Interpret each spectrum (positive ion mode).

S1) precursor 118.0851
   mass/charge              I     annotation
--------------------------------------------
        50.014             25
        58.066            100       C3H8N+
        72.933             13
Ion formula probably C5H12NO2+. tR 54 s.

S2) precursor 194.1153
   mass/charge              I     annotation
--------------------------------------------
        50.014             33
        51.022             19        C4H3+
        52.029              6
        54.033             18       C3H4N+
        55.933             12
        56.021              8
        56.964             21
        58.063             46
        63.021             21
        65.040             15
        77.038            100        C6H5+
        81.032             11       C5H5O+
        89.035             20
        90.044             14
        94.061             20
        99.061             19
       107.047             39       C7H7O+
       139.051              5
Ion formula probably C11H16NO2+. tR 57 s.

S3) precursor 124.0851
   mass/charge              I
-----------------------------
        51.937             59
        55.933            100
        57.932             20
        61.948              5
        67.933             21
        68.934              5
Reads as inorganic or metal-containing ion. tR 57 s.

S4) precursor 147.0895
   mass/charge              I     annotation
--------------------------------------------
        50.014             18
        51.022            100        C4H3+
        52.024              5
        61.008             14
        63.022             16        C5H3+
        64.032              5
        65.037              9        C5H5+
        75.025              6
        77.038             20        C6H5+
        91.049              9
       113.902              8
Likely formula C9H10N2 ([M+H]+, ion C9H11N2+). tR 60 s.
Structure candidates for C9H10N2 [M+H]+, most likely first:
  Dimethylbenzimidazole, Cc1cc2nc[nH]c2cc1C: 0.49
  1,3-Dimethylpyrrolo[1,2-a]pyrazine, Cc1cn2cccc2c(C)n1: 0.06
  3,4-Dimethylpyrrolo[1,2-a]pyrazine, Cc1ncc2cccn2c1C: 0.05
  not listed: 0.40

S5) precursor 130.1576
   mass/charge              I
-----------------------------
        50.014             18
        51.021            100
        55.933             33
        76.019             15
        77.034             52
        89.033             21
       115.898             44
Ion formula probably C8H20N+. This scan alone may not settle the call. Some main peaks are unassigned, so the spectrum may be mixed. tR 61 s.

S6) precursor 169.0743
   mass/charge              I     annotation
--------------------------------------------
        51.022             16        C4H3+
        53.039              8        C4H5+
        56.964              8
        62.015             12
        63.023             91        C5H3+
        64.015              7
        64.026              7
        65.038             49        C5H5+
        66.039              8
        72.061             12
        75.020             22
        77.036              8
        78.030              7
        87.025              9
        88.030             14
        89.038            100        C7H5+
        90.039             20
        91.041              8
        99.021              7
       100.030              9
       101.037             10        C8H5+
       113.036             27
       114.046             33
       115.053             53        C9H7+
       116.061              7
       128.049             12       C9H6N+
       139.034              8
       140.052             11
[M+H]+ of C11H8N2; best candidate, uncertain: Norharman, c1ccc2c(c1)[nH]c1cnccc12. tR 67 s.
Structure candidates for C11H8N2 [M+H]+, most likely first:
  Norharman, c1ccc2c(c1)[nH]c1cnccc12: 0.52
  C1=Cc2c[nH]c3cccc(c23)C=N1: 0.04
  not listed: 0.44

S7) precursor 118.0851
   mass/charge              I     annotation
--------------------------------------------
        50.014             23
        56.291              5
        58.064            100       C3H8N+
        59.065             22
Ion formula probably C5H12NO2+. tR 68 s.

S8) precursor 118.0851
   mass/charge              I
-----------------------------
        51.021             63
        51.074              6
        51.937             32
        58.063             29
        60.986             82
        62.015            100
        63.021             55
Ion formula probably C5H12NO2+. This scan alone may not settle the call. Some main peaks are unassigned, so the spectrum may be mixed. tR 77 s.

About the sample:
Organism: Antarctic bacteria
Instrument: Agilent QTOF
This injection: treatment: lipopolysaccharide (LPS); medium: ISP4
Study: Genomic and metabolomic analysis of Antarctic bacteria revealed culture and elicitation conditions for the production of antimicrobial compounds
Tags: Metabolome, Antarctic, Bacteria
